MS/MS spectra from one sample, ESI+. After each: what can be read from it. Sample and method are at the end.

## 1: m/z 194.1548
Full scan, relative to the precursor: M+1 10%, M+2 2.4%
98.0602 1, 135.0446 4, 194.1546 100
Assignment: Ion formula C12H20NO+; adduct and structure open. Possibly formed in the source. RT = 3.0 min CE 30.

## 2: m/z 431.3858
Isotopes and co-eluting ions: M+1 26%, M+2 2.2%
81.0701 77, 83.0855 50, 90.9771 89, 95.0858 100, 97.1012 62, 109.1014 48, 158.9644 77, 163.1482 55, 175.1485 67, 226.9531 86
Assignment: Fragments with one fitting formula: 163.1482 C12H19+, 109.1014 C8H13+, 97.1012 C7H13+, 95.0858 C7H11+, 83.0855 C6H11+, 81.0701 C6H9+. No formula scored well. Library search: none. RT = 3.0 min CE 30.

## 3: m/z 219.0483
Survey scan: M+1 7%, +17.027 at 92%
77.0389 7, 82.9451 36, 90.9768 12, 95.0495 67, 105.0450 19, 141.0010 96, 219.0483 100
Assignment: Likely Diphenylsulfone, O=S(=O)(c1ccccc1)c1ccccc1 (C12H10O2S, [M+H]+). Class: Benzene and substituted derivatives. RT = 3.0 min CE 30.
Annotated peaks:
77.0389: C6H5+ phenyl
95.0495: C6H7O+
141.0010: C6H5O2S+ (*S(=O)(=O)c1ccccc1)
219.0483: C12H11O2S+ precursor
Possible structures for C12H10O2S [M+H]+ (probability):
87% Diphenylsulfone, O=S(=O)(c1ccccc1)c1ccccc1
13% something else

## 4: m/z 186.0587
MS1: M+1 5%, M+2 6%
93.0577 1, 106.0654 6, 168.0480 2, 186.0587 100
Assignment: Best ion formula, uncertain: C8H12NO2S+. The call may need more than this one scan. RT = 3.1 min CE 30.
Annotated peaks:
93.0577: C6H7N+•
106.0654: C7H8N+ (loss of CH4O2S)
168.0480: C8H10NOS+ (loss of H2O)
186.0587: C8H12NO2S+ precursor

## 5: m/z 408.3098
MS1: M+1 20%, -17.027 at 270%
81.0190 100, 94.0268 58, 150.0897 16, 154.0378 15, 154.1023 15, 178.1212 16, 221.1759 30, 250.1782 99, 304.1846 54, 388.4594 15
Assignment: Formula candidates: C22H43NNaO4+ (score 0.12, explains 58%). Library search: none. RT = 3.1 min CE 30.

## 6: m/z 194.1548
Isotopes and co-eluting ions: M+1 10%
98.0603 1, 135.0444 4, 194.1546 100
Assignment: Ion formula C12H20NO+; adduct and structure open. Possibly formed in the source. RT = 3.1 min CE 30.

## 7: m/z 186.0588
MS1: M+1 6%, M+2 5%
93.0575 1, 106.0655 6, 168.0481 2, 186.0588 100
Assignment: Best ion formula, uncertain: C8H12NO2S+. The call may need more than this one scan. RT = 3.1 min CE 30.
Annotated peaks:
93.0575: C6H7N+•
106.0655: C7H8N+ (loss of CH4O2S)
168.0481: C8H10NOS+ (loss of H2O)
186.0588: C8H12NO2S+ precursor

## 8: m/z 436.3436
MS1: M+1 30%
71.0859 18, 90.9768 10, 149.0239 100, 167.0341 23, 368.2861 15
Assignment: Ion C26H46NO4+, likely [M+NH4]+ of C26H42O4; structure open. Class: Benzene and substituted derivatives. RT = 3.1 min CE 30.
Annotated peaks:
71.0859: C5H11+
149.0239: C8H5O3+
167.0341: C8H7O4+
Possible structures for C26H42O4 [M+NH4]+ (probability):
11% Dinonyl phthalate, CCCCCCCCCOC(=O)c1ccccc1C(=O)OCCCCCCCCC
5% Octyl decyl phthalate, CCCCCCCCCCOC(=O)c1ccccc1C(=O)OCCCCCCCC
4% 1-O-heptyl 2-O-undecyl benzene-1,2-dicarboxylate, CCCCCCCCCCCOC(=O)c1ccccc1C(=O)OCCCCCCC
3% bis(2-ethylheptyl) benzene-1,2-dicarboxylate, CCCCCC(CC)COC(=O)c1ccccc1C(=O)OCC(CC)CCCCC
77% something else

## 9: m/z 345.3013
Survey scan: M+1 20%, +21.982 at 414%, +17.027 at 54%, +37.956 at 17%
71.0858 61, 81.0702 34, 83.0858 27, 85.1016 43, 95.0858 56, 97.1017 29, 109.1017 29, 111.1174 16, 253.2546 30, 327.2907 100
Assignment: Likely the lipid MG 17:0 (C20H40O4, [M+H]+). RT = 3.1 min CE 30.
Annotated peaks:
71.0858: C5H11+
81.0702: C6H9+
83.0858: C6H11+
85.1016: C6H13+
95.0858: C7H11+
97.1017: C7H13+
109.1017: C8H13+
111.1174: C8H15+
327.2907: C20H39O3+ (loss of H2O)

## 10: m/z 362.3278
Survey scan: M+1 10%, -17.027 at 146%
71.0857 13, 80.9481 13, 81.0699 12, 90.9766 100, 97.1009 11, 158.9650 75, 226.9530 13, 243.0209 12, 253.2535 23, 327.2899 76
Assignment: Ion formula C20H44NO4+; adduct and structure open. Much of the strong signal is not assigned to this ion. RT = 3.1 min CE 30.

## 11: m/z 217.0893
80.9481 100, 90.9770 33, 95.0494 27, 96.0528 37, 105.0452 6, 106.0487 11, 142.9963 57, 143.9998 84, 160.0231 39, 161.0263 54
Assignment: Losses from the precursor: C4H8 to 161.0263. Fragments with one fitting formula: 95.0494 C6H7O+. No formula scored well. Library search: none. RT = 3.1 min CE 30.

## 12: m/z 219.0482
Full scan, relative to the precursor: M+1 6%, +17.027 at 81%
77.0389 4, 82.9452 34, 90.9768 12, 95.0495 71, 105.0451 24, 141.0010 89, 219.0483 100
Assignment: Likely Diphenylsulfone, O=S(=O)(c1ccccc1)c1ccccc1 (C12H10O2S, [M+H]+). Class: Benzene and substituted derivatives. RT = 3.1 min CE 30.
Annotated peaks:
77.0389: C6H5+ phenyl
95.0495: C6H7O+
141.0010: C6H5O2S+ (*S(=O)(=O)c1ccccc1)
219.0483: C12H11O2S+ precursor
Possible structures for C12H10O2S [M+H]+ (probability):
87% Diphenylsulfone, O=S(=O)(c1ccccc1)c1ccccc1
13% something else

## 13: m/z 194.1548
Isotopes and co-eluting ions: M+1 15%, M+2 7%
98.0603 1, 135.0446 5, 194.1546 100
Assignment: Ion formula C12H20NO+; adduct and structure open. Possibly formed in the source. RT = 3.1 min CE 30.

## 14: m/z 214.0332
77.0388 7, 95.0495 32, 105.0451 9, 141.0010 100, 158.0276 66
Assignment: No formula scored well. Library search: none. The spectrum may be mixed. RT = 3.1 min CE 30.

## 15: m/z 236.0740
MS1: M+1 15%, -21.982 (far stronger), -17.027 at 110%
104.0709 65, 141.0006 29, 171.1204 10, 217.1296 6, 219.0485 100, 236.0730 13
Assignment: Best ion formula, uncertain: C12H14NO2S+. Another ion of the same compound would help confirm this. RT = 3.1 min CE 30.
Annotated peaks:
141.0006: C6H5O2S+ (loss of C6H9N)
219.0485: C12H11O2S+ (loss of NH3)
236.0730: C12H14NO2S+ precursor

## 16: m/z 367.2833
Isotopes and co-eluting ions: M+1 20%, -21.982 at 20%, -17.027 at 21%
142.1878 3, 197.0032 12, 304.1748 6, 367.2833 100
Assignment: Ion formula C20H40NaO4+; adduct and structure open. Another ion of the same compound would help confirm this. RT = 3.1 min CE 30.

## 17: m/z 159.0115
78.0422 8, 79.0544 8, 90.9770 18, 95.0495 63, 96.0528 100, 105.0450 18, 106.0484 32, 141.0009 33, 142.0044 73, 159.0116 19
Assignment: Ion formula C6H7O3S+; adduct and structure open. Much of the strong signal is not assigned to this ion. The spectrum may be mixed. RT = 3.1 min CE 30.

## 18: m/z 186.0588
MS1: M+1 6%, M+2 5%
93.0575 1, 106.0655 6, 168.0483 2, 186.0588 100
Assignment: Best ion formula, uncertain: C8H12NO2S+. The call may need more than this one scan. RT = 3.1 min CE 30.
Annotated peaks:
93.0575: C6H7N+•
106.0655: C7H8N+ (loss of CH4O2S)
168.0483: C8H10NOS+ (loss of H2O)
186.0588: C8H12NO2S+ precursor

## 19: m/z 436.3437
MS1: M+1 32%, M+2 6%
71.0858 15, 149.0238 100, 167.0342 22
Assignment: Ion C26H46NO4+, likely [M+NH4]+ of C26H42O4; structure open. Class: Benzene and substituted derivatives. RT = 3.1 min CE 30.
Annotated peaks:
71.0858: C5H11+
149.0238: C8H5O3+
167.0342: C8H7O4+
Possible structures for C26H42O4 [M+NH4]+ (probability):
11% Dinonyl phthalate, CCCCCCCCCOC(=O)c1ccccc1C(=O)OCCCCCCCCC
5% Octyl decyl phthalate, CCCCCCCCCCOC(=O)c1ccccc1C(=O)OCCCCCCCC
4% 1-O-heptyl 2-O-undecyl benzene-1,2-dicarboxylate, CCCCCCCCCCCOC(=O)c1ccccc1C(=O)OCCCCCCC
3% bis(2-ethylheptyl) benzene-1,2-dicarboxylate, CCCCCC(CC)COC(=O)c1ccccc1C(=O)OCC(CC)CCCCC
77% something else

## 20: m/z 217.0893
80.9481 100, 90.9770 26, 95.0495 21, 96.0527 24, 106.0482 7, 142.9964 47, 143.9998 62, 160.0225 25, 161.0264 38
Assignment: Losses from the precursor: C4H8 to 161.0264. Fragments with one fitting formula: 95.0495 C6H7O+. No formula scored well. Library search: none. RT = 3.2 min CE 30.

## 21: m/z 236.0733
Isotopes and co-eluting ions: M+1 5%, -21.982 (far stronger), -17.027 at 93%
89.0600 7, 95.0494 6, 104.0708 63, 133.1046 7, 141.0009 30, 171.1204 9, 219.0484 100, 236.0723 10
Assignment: Fragments with one fitting formula: 104.0708 C4H10NO2+, 95.0494 C6H7O+. No formula scored well. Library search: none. RT = 3.2 min CE 30.

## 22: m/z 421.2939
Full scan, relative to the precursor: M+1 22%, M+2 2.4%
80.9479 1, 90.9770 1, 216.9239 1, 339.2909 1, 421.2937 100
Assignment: Best ion formula, uncertain: C23H42NaO5+. This scan alone may not settle the call. RT = 3.2 min CE 30.

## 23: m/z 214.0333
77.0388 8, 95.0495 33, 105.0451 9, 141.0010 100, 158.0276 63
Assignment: No formula scored well. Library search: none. The spectrum may be mixed. RT = 3.2 min CE 30.

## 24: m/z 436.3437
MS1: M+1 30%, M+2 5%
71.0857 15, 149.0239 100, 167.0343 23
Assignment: Ion C26H46NO4+, likely [M+NH4]+ of C26H42O4; structure open. Class: Benzene and substituted derivatives. RT = 3.2 min CE 30.
Annotated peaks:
71.0857: C5H11+
149.0239: C8H5O3+
167.0343: C8H7O4+
Possible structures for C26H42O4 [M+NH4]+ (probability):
11% Dinonyl phthalate, CCCCCCCCCOC(=O)c1ccccc1C(=O)OCCCCCCCCC
5% Octyl decyl phthalate, CCCCCCCCCCOC(=O)c1ccccc1C(=O)OCCCCCCCC
4% 1-O-heptyl 2-O-undecyl benzene-1,2-dicarboxylate, CCCCCCCCCCCOC(=O)c1ccccc1C(=O)OCCCCCCC
3% bis(2-ethylheptyl) benzene-1,2-dicarboxylate, CCCCCC(CC)COC(=O)c1ccccc1C(=O)OCC(CC)CCCCC
77% something else

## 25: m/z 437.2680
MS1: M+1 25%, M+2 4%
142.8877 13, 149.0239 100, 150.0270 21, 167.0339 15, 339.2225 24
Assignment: Ion formula C23H42KO5+; adduct and structure open. Another ion of the same compound would help confirm this. RT = 3.2 min CE 30.

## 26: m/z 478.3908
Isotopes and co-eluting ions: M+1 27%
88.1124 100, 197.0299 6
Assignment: Best ion formula, uncertain: C29H52NO4+. Class: Steroids and steroid derivatives. RT = 3.2 min CE 30.
Annotated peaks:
88.1124: C5H14N+

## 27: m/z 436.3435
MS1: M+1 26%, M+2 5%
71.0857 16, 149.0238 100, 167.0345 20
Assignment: Ion C26H46NO4+, likely [M+NH4]+ of C26H42O4; structure open. Class: Benzene and substituted derivatives. RT = 3.2 min CE 30.
Annotated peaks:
71.0857: C5H11+
149.0238: C8H5O3+
167.0345: C8H7O4+
Possible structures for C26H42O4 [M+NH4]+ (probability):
11% Dinonyl phthalate, CCCCCCCCCOC(=O)c1ccccc1C(=O)OCCCCCCCCC
5% Octyl decyl phthalate, CCCCCCCCCCOC(=O)c1ccccc1C(=O)OCCCCCCCC
4% 1-O-heptyl 2-O-undecyl benzene-1,2-dicarboxylate, CCCCCCCCCCCOC(=O)c1ccccc1C(=O)OCCCCCCC
3% bis(2-ethylheptyl) benzene-1,2-dicarboxylate, CCCCCC(CC)COC(=O)c1ccccc1C(=O)OCC(CC)CCCCC
77% something else

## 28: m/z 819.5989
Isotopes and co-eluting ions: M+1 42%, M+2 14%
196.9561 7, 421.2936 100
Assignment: Best ion formula, uncertain: C46H84NaO10+. RT = 3.2 min CE 30.
Annotated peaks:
196.9561: C3HO10+
421.2936: C23H42NaO5+

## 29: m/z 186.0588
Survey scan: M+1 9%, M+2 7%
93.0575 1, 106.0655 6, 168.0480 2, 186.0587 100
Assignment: Best ion formula, uncertain: C8H12NO2S+. The call may need more than this one scan. RT = 3.2 min CE 30.
Annotated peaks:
93.0575: C6H7N+•
106.0655: C7H8N+ (loss of CH4O2S)
168.0480: C8H10NOS+ (loss of H2O)
186.0587: C8H12NO2S+ precursor

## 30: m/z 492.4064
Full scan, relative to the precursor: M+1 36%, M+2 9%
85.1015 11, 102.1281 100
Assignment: Best ion formula, uncertain: C30H54NO4+. RT = 3.2 min CE 30.
Annotated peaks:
85.1015: C6H13+
102.1281: C6H16N+

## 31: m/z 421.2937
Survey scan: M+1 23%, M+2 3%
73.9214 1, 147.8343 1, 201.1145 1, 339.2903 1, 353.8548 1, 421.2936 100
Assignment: Ion formula C23H42NaO5+; adduct and structure open. Another ion of the same compound would help confirm this. RT = 3.3 min CE 30.

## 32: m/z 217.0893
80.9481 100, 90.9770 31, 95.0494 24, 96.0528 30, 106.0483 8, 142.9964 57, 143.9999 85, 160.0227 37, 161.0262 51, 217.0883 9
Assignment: Losses from the precursor: C4H8 to 161.0262. Fragments with one fitting formula: 95.0494 C6H7O+. No formula scored well. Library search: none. RT = 3.3 min CE 30.

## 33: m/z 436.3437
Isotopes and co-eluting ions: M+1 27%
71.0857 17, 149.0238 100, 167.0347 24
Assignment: Ion C26H46NO4+, likely [M+NH4]+ of C26H42O4; structure open. Class: Benzene and substituted derivatives. RT = 3.3 min CE 30.
Annotated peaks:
71.0857: C5H11+
149.0238: C8H5O3+
167.0347: C8H7O4+
Possible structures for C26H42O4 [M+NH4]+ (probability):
11% Dinonyl phthalate, CCCCCCCCCOC(=O)c1ccccc1C(=O)OCCCCCCCCC
5% Octyl decyl phthalate, CCCCCCCCCCOC(=O)c1ccccc1C(=O)OCCCCCCCC
4% 1-O-heptyl 2-O-undecyl benzene-1,2-dicarboxylate, CCCCCCCCCCCOC(=O)c1ccccc1C(=O)OCCCCCCC
3% bis(2-ethylheptyl) benzene-1,2-dicarboxylate, CCCCCC(CC)COC(=O)c1ccccc1C(=O)OCC(CC)CCCCC
77% something else

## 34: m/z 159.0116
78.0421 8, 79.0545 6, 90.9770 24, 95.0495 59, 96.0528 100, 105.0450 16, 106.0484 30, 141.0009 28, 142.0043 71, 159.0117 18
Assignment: Ion formula C6H7O3S+; adduct and structure open. Much of the strong signal is not assigned to this ion. The spectrum may be mixed. RT = 3.3 min CE 30.

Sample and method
Source: Homo sapiens
MS platform: Thermo Q Exactive Plus Orbitrap
Method: CSH, positive mode
Time: time point 4
Material: jejunum lumen supernatant
Sample metadata: factor: Time point 4
Study: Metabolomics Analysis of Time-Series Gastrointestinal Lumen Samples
